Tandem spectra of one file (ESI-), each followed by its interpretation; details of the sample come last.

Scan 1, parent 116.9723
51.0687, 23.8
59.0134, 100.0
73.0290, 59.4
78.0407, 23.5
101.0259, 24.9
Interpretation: No confident formula. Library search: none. tR 15.9 min. Energy setting: 35.

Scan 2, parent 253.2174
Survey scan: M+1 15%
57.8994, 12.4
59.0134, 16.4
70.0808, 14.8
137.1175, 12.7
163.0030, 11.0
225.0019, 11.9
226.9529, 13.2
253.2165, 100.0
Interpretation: Ion formula probably C16H29O2-. tR 15.9 min. Energy setting: 35.

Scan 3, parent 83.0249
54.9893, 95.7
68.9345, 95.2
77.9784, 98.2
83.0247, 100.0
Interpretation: Ion formula probably C3H3N2O-. This scan alone may not settle the call. Much of the strong signal is not assigned to this ion. tR 16.0 min. Energy setting: 35.

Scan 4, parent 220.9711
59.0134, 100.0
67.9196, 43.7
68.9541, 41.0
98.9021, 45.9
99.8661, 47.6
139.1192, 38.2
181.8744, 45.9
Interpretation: Likely inorganic or metal-containing ion. (p = 0.65). tR 16.0 min. Energy setting: 35.

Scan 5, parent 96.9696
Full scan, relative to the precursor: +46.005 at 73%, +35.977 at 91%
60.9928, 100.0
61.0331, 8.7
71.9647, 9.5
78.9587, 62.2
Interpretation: CH2ClO3-; most likely CH3ClO3 as [M-H]-. No structure assigned. This scan alone may not settle the call. (p = 0.73). tR 16.0 min. Energy setting: 35.
Assigned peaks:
  m/z 78.9587 CClO2- loss of H2O
  m/z 60.9928 CHO3- loss of HCl
Possible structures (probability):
  21% chloromethanetriol, OC(O)(O)Cl as [M-H]-
  6% Carbonic acid, O=C(O)O as [M+Cl]-
  73% something else

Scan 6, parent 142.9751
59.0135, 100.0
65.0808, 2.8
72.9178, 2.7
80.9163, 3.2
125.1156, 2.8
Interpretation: Ion formula probably C2H4ClO5-. Another ion of the same compound would help confirm this. (p = 0.62) The spectrum may be mixed. tR 16.0 min. Energy setting: 35.

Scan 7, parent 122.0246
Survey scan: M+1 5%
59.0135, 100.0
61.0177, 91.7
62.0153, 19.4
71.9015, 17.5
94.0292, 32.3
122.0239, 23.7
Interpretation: Ion formula probably C6H4NO2-. tR 16.0 min. Energy setting: 35.

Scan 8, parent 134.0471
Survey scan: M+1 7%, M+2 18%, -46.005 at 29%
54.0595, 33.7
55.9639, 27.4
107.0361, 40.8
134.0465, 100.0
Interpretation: Ion formula probably C5H4N5-. tR 16.0 min. Energy setting: 35.

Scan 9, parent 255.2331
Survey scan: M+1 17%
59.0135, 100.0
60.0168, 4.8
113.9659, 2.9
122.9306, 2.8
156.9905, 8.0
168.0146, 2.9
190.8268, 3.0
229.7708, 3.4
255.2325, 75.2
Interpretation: C16H31O2-; most likely C16H32O2 as [M-H]-. No structure assigned. This scan alone may not settle the call. (p = 0.86). tR 16.0 min. Energy setting: 35.
Assigned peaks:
  m/z 255.2325 C16H31O2- (precursor)
  m/z 59.0135 C2H3O2- loss of C14H28
Possible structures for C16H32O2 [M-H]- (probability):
  12% Tetradecyl acetate, CCCCCCCCCCCCCCOC(C)=O
  3% tetradecan-2-yl acetate, CCCCCCCCCCCCC(C)OC(C)=O
  85% something else

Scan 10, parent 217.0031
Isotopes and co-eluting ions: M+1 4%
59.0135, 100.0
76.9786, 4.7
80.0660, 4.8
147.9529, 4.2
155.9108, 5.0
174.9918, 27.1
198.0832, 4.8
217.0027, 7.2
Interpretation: Mass differences fit C2H2O to 174.9918. Ranked ion formulas (unconfirmed): C4H11O6P2- (score 0.11, explains 38%). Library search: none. tR 16.0 min. Energy setting: 35.

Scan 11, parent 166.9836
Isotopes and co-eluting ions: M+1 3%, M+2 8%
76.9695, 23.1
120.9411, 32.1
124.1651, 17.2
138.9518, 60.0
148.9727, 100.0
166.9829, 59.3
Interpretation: Likely inorganic or metal-containing ion. (p = 0.80). tR 16.0 min. Energy setting: 35.

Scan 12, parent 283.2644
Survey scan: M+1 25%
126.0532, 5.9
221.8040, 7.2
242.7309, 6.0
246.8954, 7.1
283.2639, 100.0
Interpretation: Ion formula probably C18H35O2-. tR 16.0 min. Energy setting: 35.

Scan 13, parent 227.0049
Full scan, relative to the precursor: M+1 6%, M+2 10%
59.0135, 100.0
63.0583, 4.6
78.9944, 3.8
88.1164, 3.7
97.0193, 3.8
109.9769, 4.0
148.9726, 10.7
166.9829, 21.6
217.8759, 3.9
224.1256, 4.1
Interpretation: Mass differences fit C2H4O2 to 166.9829. Ranked ion formulas (unconfirmed): C6H11O5S2- (score 0.13, explains 42%). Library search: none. tR 16.0 min. Energy setting: 35.

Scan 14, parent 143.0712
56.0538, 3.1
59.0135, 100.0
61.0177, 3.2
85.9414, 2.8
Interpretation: C7H11O3-; most likely C7H12O3 as [M-H]-. No structure assigned. (p = 0.88) The spectrum may be mixed. tR 16.0 min. Energy setting: 35.
Assigned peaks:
  m/z 59.0135 C2H3O2- loss of C5H8O

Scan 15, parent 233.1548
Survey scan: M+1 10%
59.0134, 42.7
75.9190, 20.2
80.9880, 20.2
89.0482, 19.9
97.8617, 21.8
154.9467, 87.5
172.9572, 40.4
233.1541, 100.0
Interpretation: Ion formula probably C15H21O2-. This scan alone may not settle the call. Much of the strong signal is not assigned to this ion. tR 16.0 min. Energy setting: 35.

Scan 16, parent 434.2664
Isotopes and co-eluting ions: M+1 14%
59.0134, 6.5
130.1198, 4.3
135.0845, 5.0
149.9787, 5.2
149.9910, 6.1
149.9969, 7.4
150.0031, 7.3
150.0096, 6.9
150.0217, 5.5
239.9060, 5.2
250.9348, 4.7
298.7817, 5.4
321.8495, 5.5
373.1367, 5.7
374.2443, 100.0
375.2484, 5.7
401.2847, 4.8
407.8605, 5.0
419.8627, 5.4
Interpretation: C23H36N3O5-; most likely C21H33N3O3 as [M+CH3COO]-. No structure assigned. Class: Benzene and substituted derivatives. This scan alone may not settle the call. (p = 0.73). tR 16.0 min. Energy setting: 35.
Assigned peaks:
  m/z 374.2443 C21H32N3O3- loss of C2H4O2
  m/z 59.0134 C2H3O2-
Possible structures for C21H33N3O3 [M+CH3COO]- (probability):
  35% CC(C)(C)C(=O)Nc1cc(NC(=O)C(C)(C)C)cc(NC(=O)C(C)(C)C)c1
  3% N-[3,5-bis(3-methylbutanoylamino)phenyl]-3-methylbutanamide, CC(C)CC(=O)Nc1cc(NC(=O)CC(C)C)cc(NC(=O)CC(C)C)c1
  62% something else

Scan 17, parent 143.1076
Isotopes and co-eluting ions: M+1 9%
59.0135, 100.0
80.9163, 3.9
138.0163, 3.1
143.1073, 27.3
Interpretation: C8H15O2-; most likely C8H16O2 as [M-H]-. No structure assigned. (p = 0.78). tR 16.0 min. Energy setting: 35.
Assigned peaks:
  m/z 143.1073 C8H15O2- (precursor)
  m/z 59.0135 C2H3O2- loss of C6H12
Possible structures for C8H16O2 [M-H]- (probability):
  25% Hexyl acetate, CCCCCCOC(C)=O
  75% something else

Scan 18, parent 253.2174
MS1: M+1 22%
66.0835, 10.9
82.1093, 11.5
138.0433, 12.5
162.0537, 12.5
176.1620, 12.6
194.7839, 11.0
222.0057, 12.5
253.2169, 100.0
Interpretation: Ion formula probably C16H29O2-. tR 16.0 min. Energy setting: 35.

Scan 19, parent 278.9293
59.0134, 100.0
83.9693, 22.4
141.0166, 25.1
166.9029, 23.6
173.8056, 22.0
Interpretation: Probably not a sample metabolite as such: salt cluster ion, C4H6O8ClNaK-. This scan alone may not settle the call. (p = 0.95). tR 16.0 min. Energy setting: 35.

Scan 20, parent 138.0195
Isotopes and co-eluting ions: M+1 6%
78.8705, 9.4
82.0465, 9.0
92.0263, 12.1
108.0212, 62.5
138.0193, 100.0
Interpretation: C6H4NO3-; most likely C6H5NO3 as [M-H]-. No structure assigned. tR 16.1 min. Energy setting: 35.

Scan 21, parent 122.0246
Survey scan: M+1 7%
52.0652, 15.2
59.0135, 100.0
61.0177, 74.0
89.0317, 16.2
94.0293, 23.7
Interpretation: Ion formula probably C6H4NO2-. tR 16.1 min. Energy setting: 35.

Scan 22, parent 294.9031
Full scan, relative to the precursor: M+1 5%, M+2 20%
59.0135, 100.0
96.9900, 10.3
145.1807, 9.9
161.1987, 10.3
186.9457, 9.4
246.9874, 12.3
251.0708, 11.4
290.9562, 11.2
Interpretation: Probably not a sample metabolite as such: salt cluster ion, C4H6O8ClK2-. This scan alone may not settle the call. (p = 0.95). tR 16.1 min. Energy setting: 35.

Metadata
Sample origin: Vibrio cholerae
MS platform: Thermo Fusion Orbitrap
Material: bacterial cells
Method: hilic neg
Strain: N16961 background
Sample: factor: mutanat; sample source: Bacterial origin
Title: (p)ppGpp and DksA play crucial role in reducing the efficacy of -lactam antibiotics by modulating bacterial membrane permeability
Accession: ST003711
